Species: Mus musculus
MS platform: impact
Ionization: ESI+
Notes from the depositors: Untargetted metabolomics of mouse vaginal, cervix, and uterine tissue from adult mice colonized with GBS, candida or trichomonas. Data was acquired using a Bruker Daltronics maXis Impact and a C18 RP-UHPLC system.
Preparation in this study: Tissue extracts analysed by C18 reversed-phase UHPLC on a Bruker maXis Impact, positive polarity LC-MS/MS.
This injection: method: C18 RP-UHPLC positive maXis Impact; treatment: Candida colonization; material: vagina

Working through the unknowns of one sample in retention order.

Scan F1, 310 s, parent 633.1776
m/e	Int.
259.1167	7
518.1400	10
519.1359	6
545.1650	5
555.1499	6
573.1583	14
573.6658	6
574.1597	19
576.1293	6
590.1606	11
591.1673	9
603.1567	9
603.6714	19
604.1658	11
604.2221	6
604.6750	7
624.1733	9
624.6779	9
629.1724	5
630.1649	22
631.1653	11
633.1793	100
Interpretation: Tentative composition C28H34NaO15+.

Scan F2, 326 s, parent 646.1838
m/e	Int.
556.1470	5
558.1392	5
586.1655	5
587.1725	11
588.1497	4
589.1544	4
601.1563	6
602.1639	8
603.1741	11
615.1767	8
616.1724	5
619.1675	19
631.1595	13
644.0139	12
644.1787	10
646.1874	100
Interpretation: Neutral losses: CH2O to 616.1724, C2H4O2 to 586.1655.

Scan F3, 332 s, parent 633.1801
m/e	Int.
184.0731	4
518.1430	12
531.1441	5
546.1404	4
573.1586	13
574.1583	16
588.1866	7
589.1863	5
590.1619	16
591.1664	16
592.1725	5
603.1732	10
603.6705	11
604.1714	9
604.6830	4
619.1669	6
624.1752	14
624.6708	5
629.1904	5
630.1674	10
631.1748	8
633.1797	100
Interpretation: Tentative composition C28H34NaO15+.

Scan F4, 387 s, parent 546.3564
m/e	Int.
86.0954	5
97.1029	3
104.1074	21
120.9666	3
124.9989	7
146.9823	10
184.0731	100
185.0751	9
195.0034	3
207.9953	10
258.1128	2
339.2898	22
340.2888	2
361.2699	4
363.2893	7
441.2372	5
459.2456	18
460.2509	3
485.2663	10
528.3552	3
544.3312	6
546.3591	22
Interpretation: C28H53NO7P+; most likely C28H52NO7P as [M+H]+. No structure assigned.
Peak formulas, by exact mass: 104.1074 C5H14NO+; 124.9989 C2H6O4P+; 339.2898 C21H39O3+; 363.2893 C23H39O3+ loss of C5H14NO4P; 546.3591 C28H53NO7P+ precursor

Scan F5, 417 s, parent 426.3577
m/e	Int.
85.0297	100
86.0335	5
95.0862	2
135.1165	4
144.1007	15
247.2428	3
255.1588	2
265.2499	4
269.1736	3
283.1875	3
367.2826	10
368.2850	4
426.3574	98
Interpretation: The ion is C25H48NO4+. This scan alone may not settle the call.

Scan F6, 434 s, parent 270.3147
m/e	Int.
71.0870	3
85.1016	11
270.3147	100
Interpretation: The ion is C18H40N+. Class: Organonitrogen compounds.
Peak formulas, by exact mass: 85.1016 C6H13+ loss of C12H27N; 270.3147 C18H40N+ precursor

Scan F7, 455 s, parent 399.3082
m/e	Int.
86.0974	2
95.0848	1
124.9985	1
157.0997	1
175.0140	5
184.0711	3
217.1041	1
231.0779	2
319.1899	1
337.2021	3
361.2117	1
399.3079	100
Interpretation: Low-mass fragments fit 95.0848 C7H11+, 86.0974 C5H12N+.

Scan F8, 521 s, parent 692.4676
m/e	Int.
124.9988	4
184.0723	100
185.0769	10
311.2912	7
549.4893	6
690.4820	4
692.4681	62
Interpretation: Tentative composition C39H67NO7P+.
Peak formulas, by exact mass: 549.4893 C35H65O4+ loss of C4H2NO3P; 692.4681 C39H67NO7P+ precursor

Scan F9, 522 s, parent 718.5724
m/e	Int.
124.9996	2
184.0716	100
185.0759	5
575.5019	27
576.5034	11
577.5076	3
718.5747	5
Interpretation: The ion is C40H81NO7P+.

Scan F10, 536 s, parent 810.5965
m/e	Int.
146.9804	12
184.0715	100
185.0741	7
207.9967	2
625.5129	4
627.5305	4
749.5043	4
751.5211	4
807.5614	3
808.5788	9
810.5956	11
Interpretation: The ion is C44H86NNaO8P+. This scan alone may not settle the call.

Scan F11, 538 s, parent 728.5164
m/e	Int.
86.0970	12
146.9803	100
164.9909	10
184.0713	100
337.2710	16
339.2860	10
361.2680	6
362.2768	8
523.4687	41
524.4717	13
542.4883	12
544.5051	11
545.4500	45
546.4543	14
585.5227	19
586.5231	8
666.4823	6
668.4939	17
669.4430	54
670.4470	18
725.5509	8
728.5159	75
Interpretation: Tentative composition C38H76NNaO8P+. Class: Glycerophospholipids.
Peak formulas, by exact mass: 86.0970 C5H12N+; 337.2710 C19H38NaO3+; 339.2860 C19H40NaO3+; 523.4687 C31H64NaO4+; 544.5051 C34H67NNaO2+ loss of C4H9O6P; 585.5227 C37H70NaO3+ loss of CH6NO5P; 669.4430 C35H67NaO8P+ loss of C3H9N; 728.5159 C38H76NNaO8P+ precursor

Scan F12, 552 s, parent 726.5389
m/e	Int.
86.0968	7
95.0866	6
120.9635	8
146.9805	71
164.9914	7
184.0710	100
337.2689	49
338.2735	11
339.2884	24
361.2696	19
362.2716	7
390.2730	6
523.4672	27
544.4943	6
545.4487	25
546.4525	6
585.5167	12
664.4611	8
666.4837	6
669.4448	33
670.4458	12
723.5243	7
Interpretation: Tentative composition C41H77NO7P+. This scan alone may not settle the call.

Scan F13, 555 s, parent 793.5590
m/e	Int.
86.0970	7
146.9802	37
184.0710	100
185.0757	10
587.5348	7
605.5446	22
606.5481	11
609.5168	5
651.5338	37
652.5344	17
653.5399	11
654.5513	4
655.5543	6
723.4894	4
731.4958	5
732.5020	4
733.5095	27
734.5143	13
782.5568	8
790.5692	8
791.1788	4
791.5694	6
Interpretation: Tentative composition C45H79NO8P+. What was isolated is the M+1 isotope of that ion.

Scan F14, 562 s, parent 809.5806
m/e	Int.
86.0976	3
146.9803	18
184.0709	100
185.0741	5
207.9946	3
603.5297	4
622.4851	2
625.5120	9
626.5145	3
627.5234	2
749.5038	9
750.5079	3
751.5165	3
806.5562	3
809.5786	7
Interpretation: Tentative composition C45H82N2O8P+. Another ion of the same compound would help confirm this.

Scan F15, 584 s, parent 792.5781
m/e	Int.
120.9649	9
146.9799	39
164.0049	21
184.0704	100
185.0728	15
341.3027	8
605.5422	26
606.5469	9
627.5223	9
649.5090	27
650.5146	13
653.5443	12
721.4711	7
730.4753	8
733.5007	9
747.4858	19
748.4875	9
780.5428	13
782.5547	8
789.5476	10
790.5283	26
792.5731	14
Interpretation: Tentative composition C42H83NO10P+. This scan alone may not settle the call.

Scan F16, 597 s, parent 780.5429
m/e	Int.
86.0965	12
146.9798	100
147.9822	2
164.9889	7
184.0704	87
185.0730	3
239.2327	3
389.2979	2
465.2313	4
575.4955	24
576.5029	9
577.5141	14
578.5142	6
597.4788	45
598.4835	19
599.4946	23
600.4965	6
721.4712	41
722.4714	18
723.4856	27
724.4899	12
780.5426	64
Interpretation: Neutral losses: C3H9N to 721.4712. Low-mass fragments fit 86.0965 C5H12N+.

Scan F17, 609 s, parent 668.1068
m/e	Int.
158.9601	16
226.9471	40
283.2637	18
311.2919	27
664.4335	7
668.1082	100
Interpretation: Reads as inorganic or metal-containing ion. This scan alone may not settle the call.

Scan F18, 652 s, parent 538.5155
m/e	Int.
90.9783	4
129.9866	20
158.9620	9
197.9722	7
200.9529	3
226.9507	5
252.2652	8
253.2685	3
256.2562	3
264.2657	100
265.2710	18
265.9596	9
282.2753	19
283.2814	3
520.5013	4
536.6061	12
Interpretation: Tentative composition C34H68NO3+. This scan alone may not settle the call. Much of the strong signal is not assigned to this ion.

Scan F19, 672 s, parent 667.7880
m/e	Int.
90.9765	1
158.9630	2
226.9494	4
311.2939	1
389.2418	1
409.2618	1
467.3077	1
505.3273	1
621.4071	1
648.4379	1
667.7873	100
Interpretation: Reads as inorganic or metal-containing ion.

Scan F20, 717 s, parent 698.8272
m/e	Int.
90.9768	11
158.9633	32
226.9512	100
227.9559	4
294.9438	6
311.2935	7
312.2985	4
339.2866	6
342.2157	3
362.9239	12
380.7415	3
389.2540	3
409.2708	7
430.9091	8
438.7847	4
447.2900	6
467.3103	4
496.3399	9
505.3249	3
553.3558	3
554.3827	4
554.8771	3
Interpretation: Reads as inorganic or metal-containing ion.

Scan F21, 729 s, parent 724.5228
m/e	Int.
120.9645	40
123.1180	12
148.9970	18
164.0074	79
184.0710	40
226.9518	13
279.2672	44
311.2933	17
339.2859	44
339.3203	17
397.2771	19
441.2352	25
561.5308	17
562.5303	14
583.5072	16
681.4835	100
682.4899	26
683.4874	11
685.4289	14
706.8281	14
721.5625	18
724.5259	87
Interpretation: Tentative composition C39H76NNaO7P+. Class: Glycerophospholipids. This scan alone may not settle the call.
Peak formulas, by exact mass: 148.9970 C2H7NaO4P+; 164.0074 C2H8NNaO4P+; 311.2933 C20H39O2+; 339.2859 C19H40NaO3+; 441.2352 C21H39NaO6P+; 583.5072 C37H68NaO3+ loss of C2H8NO4P; 681.4835 C37H71NaO7P+ loss of C2H5N; 724.5259 C39H76NNaO7P+ precursor
